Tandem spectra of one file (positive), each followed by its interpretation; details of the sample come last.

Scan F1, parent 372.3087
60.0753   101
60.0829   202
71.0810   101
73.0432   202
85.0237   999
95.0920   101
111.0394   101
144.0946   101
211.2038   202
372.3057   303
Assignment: Best ion formula, uncertain: C21H42NO4+. Some main peaks are unassigned, so the spectrum may be mixed. Retention time: 2.2 min.

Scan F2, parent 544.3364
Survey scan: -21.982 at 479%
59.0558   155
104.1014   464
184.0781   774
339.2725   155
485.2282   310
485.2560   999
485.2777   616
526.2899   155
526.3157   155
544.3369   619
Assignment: Best ion formula, uncertain: C28H51NO7P+. This scan alone may not settle the call. Some main peaks are unassigned, so the spectrum may be mixed. Retention time: 2.3 min.

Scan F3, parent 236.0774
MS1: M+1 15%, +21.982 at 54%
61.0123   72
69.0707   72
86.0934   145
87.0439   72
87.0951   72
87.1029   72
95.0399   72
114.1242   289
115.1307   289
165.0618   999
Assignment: Small ions: 87.0439 C4H7O2+. No confident formula. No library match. Retention time: 2.2 min.

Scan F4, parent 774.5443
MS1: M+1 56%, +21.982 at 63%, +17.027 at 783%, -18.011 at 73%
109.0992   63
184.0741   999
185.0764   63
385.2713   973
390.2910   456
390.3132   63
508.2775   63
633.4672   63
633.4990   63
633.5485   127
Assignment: The ion is C45H77NO7P+. Likely class: Glycerophospholipids. This scan alone may not settle the call. Retention time: 2.3 min.
Peak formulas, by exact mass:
- 508.2775 = C27H43NO6P+
- 633.4990 = C39H70O4P+

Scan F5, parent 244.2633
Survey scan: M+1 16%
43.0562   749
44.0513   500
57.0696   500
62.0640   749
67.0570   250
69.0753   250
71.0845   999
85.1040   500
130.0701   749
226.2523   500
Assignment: Precursor loses H2O to 226.2523. Small ions: 71.0845 C5H11+, 57.0696 C4H9+. No confident formula. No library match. Retention time: 2.3 min.

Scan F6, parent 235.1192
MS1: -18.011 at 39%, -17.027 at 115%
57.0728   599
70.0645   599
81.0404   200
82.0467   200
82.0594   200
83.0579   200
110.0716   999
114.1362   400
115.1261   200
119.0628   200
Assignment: [M+H]+ of C11H14N4O2, probably Cyclo(his-pro), O=C1C(Cc2cnc[nH]2)N=C(O)C2CCCN12. Retention time: 2.3 min.

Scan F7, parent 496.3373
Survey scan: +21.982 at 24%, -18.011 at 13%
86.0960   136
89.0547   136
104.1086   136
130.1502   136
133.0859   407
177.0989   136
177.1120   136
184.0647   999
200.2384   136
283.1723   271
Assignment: Best ion formula, uncertain: C24H51NO7P+. This scan alone may not settle the call. Retention time: 2.2 min.
Peak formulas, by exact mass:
- 86.0960 = C5H12N+
- 200.2384 = C13H30N+

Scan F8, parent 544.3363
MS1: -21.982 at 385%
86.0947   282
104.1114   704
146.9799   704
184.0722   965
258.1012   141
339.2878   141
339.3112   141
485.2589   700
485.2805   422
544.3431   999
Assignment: Best ion formula, uncertain: C28H51NO7P+. This scan alone may not settle the call. Retention time: 2.3 min.

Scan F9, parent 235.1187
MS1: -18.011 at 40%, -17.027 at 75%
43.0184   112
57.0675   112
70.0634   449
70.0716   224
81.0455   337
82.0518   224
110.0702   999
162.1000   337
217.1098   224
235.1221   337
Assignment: [M+H]+ of C11H14N4O2; best candidate, uncertain: Cyclo(his-pro), O=C1C(Cc2cnc[nH]2)N=C(O)C2CCCN12. Likely class: Carboxylic acids and derivatives. This scan alone may not settle the call. Retention time: 2.3 min.
Chance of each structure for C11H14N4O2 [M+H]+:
- 0.62 Cyclo(his-pro), O=C1C(Cc2cnc[nH]2)N=C(O)C2CCCN12
- 0.38 not listed
Peak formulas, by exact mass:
- 43.0184 = C2H3O+
- 81.0455 = C4H5N2+
- 110.0702 = C5H8N3+
- 217.1098 = C11H13N4O+

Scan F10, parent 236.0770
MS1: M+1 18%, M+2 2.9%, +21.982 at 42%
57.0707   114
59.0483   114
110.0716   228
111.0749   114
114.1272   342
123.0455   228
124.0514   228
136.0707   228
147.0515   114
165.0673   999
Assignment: Small ions: 59.0483 C3H7O+, 57.0707 C4H9+. No confident formula. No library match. Retention time: 2.3 min.

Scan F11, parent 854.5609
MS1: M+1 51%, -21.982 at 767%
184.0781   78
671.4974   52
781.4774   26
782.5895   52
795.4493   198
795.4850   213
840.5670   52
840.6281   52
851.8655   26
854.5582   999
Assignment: Best ion formula, uncertain: C48H82NNaO8P+. Another ion of the same compound would help confirm this. Retention time: 2.3 min.

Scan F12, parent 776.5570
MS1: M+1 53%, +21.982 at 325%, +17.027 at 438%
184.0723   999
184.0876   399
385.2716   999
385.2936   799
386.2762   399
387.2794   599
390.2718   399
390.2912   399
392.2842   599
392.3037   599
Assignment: Best ion formula, uncertain: C45H79NO7P+. Likely class: Glycerophospholipids. Retention time: 2.3 min.
Peak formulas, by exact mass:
- 184.0723 = C5H15NO4P+

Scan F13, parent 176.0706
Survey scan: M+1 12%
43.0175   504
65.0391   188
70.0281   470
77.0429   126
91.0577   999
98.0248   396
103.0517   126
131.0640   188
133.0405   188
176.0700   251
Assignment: The ion is C10H10NO2+. Possibly formed in the source. Some main peaks are unassigned, so the spectrum may be mixed. Retention time: 2.2 min.

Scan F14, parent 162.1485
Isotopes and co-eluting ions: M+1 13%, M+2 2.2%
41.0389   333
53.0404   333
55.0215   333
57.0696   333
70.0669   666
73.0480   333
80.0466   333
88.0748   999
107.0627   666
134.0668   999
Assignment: Best ion formula, uncertain: C8H20NO2+. This scan alone may not settle the call. Some main peaks are unassigned, so the spectrum may be mixed. Retention time: 2.2 min.

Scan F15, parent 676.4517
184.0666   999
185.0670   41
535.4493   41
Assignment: Best ion formula, uncertain: C35H67NO9P+. This scan alone may not settle the call. The spectrum may be mixed. Retention time: 2.3 min.

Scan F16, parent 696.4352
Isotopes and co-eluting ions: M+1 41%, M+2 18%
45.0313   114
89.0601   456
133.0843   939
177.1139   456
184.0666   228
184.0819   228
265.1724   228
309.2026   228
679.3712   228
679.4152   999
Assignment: Best ion formula, uncertain: C30H66NO16+. Retention time: 2.3 min.
Peak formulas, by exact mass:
- 89.0601 = C4H9O2+
- 133.0843 = C6H13O3+
- 184.0819 = C5H14NO6+
- 679.4152 = C30H63O16+

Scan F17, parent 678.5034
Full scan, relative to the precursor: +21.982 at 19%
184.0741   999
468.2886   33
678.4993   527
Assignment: C36H73NO8P+; most likely C36H72NO8P as [M+H]+. No structure assigned. Likely class: Glycerophospholipids. Retention time: 2.2 min.

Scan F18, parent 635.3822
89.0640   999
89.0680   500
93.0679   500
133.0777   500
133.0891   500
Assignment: Best ion formula, uncertain: C28H59O15+. This scan alone may not settle the call. Some main peaks are unassigned, so the spectrum may be mixed. The spectrum may be mixed. Retention time: 2.3 min.

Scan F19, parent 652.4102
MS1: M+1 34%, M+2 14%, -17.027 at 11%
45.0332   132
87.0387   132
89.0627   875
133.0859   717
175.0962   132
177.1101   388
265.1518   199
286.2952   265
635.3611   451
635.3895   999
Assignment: [M+NH4]+ of C28H58O15, probably HO-PEG14-OH, OCCOCCOCCOCCOCCOCCOCCOCCOCCOCCOCCOCCOCCOCCO. Likely class: Organooxygen compounds. Retention time: 2.2 min.
Chance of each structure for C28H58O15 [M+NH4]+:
- 0.84 HO-PEG14-OH, OCCOCCOCCOCCOCCOCCOCCOCCOCCOCCOCCOCCOCCOCCO
- 0.16 not listed
Peak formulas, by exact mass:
- 45.0332 = C2H5O+
- 133.0859 = C6H13O3+
- 175.0962 = C8H15O4+
- 635.3895 = C28H59O15+

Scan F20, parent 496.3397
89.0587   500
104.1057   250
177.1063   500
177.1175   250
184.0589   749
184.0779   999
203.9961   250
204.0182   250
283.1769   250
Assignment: Best ion formula, uncertain: C24H51NO7P+. The spectrum may be mixed. Retention time: 2.2 min.

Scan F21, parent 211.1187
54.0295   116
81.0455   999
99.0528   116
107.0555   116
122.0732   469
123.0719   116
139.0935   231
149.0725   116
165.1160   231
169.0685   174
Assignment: Small ions: 81.0455 C4H5N2+. No confident formula. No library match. Retention time: 2.2 min.

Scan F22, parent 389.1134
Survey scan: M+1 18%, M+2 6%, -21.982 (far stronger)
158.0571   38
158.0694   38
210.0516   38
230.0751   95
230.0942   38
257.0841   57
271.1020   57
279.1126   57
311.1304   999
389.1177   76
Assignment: The ion is C17H22N2NaO5S+. Retention time: 2.3 min.

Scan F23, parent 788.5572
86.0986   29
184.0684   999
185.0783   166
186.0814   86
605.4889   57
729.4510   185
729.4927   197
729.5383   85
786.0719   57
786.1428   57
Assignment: The ion is C44H80NNaO7P+. This scan alone may not settle the call. Retention time: 2.3 min.

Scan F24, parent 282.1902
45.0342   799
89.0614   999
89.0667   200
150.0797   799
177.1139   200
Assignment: Best ion formula, uncertain: C12H28NO6+. This scan alone may not settle the call. Some main peaks are unassigned, so the spectrum may be mixed. The spectrum may be mixed. Retention time: 2.3 min.

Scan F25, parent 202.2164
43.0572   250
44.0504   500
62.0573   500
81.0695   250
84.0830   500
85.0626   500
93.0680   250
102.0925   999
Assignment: Best ion formula, uncertain: C12H28NO+. This scan alone may not settle the call. Some main peaks are unassigned, so the spectrum may be mixed. The spectrum may be mixed. Retention time: 2.2 min.

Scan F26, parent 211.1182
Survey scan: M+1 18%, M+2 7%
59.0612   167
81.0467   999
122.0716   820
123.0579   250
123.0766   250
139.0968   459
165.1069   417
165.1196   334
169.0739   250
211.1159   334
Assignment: Best ion formula, uncertain: C9H15N4O2+. The call may need more than this one scan. Some main peaks are unassigned, so the spectrum may be mixed. Retention time: 2.2 min.

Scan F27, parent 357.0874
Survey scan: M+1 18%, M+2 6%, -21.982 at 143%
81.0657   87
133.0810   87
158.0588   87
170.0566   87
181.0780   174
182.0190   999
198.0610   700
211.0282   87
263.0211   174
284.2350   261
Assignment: [M+Na]+ of C16H18N2O4S; probably Penicillin G, CC1(C)SC2C(NC(=O)Cc3ccccc3)C(=O)N2C1C(=O)O or a near isomer. Likely class: Peptidomimetics. Another ion of the same compound would help confirm this. Retention time: 2.2 min.
Peak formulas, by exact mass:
- 170.0566 = C9H9NNaO+
- 211.0282 = C10H8N2NaS+

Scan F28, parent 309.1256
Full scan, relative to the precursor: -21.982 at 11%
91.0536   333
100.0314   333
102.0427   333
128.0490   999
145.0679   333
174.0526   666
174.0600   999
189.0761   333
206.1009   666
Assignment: [M+H]+ of C15H20N2O3S; best candidate, uncertain: benzylpenilloic acid, CC1(C)SC(CNC(=O)Cc2ccccc2)NC1C(=O)O. Retention time: 2.3 min.
Chance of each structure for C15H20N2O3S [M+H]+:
- 0.65 benzylpenilloic acid, CC1(C)SC(CNC(=O)Cc2ccccc2)NC1C(=O)O
- 0.35 not listed
Peak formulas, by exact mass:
- 91.0536 = C7H7+
- 128.0490 = C9H6N+
- 145.0679 = C7H13OS+
- 206.1009 = C12H16NS+

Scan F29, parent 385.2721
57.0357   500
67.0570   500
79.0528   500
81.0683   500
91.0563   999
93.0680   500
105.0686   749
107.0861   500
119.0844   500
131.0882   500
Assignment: Best ion formula, uncertain: C25H37O3+. Some main peaks are unassigned, so the spectrum may be mixed. Retention time: 2.3 min.

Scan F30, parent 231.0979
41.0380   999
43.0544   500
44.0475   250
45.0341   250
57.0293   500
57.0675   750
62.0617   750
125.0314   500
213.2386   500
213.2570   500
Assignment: Small ions: 45.0341 C2H5O+, 43.0544 C3H7+, 41.0380 C3H5+. No confident formula. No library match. The spectrum may be mixed. Retention time: 2.2 min.

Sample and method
Organism: Homo sapiens
MS platform: ABI Sciex 6600 TripleTOF
Sample: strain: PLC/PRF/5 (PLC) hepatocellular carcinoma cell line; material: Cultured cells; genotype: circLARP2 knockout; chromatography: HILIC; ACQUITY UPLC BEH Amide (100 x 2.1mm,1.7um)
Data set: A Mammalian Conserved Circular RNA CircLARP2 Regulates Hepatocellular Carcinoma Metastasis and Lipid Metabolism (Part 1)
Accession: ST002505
